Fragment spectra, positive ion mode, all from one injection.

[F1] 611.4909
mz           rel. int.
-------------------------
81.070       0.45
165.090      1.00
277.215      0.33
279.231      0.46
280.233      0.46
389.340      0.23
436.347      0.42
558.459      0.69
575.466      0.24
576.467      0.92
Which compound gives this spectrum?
Low-mass fragments fit 81.070 C6H9+. No formula scored well. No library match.

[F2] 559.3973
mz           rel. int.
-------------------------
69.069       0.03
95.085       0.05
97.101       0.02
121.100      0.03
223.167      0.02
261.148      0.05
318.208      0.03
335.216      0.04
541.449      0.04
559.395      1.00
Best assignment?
Low-mass fragments fit 121.100 C9H13+, 97.101 C7H13+, 95.085 C7H11+, 69.069 C5H9+. No formula scored well. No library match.

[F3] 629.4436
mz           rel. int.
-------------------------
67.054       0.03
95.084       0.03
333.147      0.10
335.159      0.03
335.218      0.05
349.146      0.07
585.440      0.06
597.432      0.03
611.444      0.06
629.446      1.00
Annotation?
Low-mass fragments fit 67.054 C5H7+. No formula scored well. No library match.

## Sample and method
Organism or sample type: Homo sapiens
Mass spectrometer: 6545 Q-TOF LC/MS
Study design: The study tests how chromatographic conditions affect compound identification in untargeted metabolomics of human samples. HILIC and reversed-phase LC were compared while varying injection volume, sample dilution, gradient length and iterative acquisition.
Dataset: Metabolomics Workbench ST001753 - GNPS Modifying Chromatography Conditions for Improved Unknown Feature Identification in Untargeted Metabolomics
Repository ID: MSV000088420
